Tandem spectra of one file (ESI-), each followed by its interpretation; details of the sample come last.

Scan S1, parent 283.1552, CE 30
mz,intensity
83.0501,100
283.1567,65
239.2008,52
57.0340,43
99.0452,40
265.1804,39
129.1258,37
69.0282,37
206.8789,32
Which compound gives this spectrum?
The ion is C15H23O5-. This scan alone may not settle the call. The spectrum may be mixed. Retention time: 3.9 min.

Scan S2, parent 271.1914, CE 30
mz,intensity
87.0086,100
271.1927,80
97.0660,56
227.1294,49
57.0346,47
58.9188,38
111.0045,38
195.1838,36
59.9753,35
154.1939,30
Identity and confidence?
Best ion formula, uncertain: C15H27O4-. (p = 0.65) The spectrum may be mixed. Retention time: 3.9 min.
Assigned peaks: 271.1927 C15H27O4- precursor; 227.1294 C12H19O4- (C3H8 lost); 97.0660 C6H9O-; 87.0086 C3H3O3-; 57.0346 C3H5O-

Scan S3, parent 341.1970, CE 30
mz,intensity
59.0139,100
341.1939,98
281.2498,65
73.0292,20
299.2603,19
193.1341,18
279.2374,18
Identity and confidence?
No formula scored well. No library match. The spectrum may be mixed. Retention time: 3.9 min.

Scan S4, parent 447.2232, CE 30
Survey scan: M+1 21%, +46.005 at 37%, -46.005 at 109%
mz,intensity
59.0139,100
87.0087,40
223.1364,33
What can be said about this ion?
The ion is C21H35O10-. (p = 0.91). Retention time: 3.9 min.
Assigned peaks: 87.0087 C3H3O3-; 59.0139 C2H3O2-

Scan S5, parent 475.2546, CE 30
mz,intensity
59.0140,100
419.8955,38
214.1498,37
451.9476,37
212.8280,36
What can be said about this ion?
Best ion formula, uncertain: C23H39O10-. This ion alone may not settle the call. The spectrum may be mixed. Retention time: 3.9 min.

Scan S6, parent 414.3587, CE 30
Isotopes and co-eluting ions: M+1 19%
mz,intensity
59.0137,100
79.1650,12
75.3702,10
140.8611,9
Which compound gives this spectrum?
The ion is C24H48NO4-. This scan alone may not settle the call. (p = 0.96). Retention time: 3.9 min.
Assigned peaks: 59.0137 C2H3O2-

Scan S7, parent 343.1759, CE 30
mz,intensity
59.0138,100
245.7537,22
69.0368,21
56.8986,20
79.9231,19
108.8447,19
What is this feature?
Best ion formula, uncertain: C17H27O7-. The spectrum may be mixed. Retention time: 3.9 min.

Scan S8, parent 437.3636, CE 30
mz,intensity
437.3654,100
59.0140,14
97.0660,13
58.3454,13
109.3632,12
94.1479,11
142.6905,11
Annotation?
Best ion formula, uncertain: C27H49O4-. This scan alone may not settle the call. The spectrum may be mixed. Retention time: 3.9 min.

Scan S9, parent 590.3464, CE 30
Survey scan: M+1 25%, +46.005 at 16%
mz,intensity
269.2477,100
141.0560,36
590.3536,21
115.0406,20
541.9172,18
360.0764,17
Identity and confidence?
No formula scored well. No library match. Retention time: 3.9 min.

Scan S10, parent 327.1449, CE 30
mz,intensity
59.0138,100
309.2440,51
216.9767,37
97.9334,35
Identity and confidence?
Best ion formula, uncertain: C16H23O7-. This scan alone may not settle the call. The spectrum may be mixed. Retention time: 3.9 min.

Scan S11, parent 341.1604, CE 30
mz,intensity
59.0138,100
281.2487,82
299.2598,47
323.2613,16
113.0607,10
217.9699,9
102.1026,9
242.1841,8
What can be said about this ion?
Best ion formula, uncertain: C17H25O7-. This scan alone may not settle the call. The spectrum may be mixed. Retention time: 3.9 min.

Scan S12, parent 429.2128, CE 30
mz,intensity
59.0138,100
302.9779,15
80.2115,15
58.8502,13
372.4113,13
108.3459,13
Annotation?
Best ion formula, uncertain: C21H33O9-. This scan alone may not settle the call. (p = 0.83) The spectrum may be mixed. Retention time: 3.9 min.
Assigned peaks: 59.0138 C2H3O2-

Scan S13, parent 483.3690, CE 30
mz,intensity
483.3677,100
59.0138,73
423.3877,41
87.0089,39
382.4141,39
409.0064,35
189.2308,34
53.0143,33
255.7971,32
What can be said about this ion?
Best ion formula, uncertain: C28H51O6-. This ion alone may not settle the call. The spectrum may be mixed. Retention time: 3.9 min.

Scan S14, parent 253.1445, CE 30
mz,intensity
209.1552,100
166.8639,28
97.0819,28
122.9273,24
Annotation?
Ion C14H21O4-, likely [M-H]- of C14H22O4; structure open. (p = 0.73) The spectrum may be mixed. Retention time: 3.9 min.
Assigned peaks: 209.1552 C13H21O2- (CO2 lost)
Ranked candidates for C14H22O4 [M-H]-: C=C1C(=O)OC(CCCCCCCC)C1C(=O)O, p=0.26; 4-methyl-2-octyl-5-oxo-2H-furan-3-carboxylic acid, CCCCCCCCC1OC(=O)C(C)=C1C(=O)O, p=0.04; none of these, p=0.70

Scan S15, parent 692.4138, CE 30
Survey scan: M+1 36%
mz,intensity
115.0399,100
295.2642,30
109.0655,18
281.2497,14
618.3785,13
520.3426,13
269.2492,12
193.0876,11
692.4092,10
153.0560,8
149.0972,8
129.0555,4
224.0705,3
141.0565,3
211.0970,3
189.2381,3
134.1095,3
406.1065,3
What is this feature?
No formula scored well. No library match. Retention time: 3.9 min.

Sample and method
Organism or sample type: Caenorhabditis elegans
MS platform: Thermo Orbitrap ID-X Tribrid
Material: whole worms (day 1 adults)
Method: negative mode lipidomics, C18
Genotype: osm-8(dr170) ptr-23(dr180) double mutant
Time: day 1 adult
Medium: NGM plates with OP50, 51 mM NaCl
Sample: sample source: C.Elegans tissue
Data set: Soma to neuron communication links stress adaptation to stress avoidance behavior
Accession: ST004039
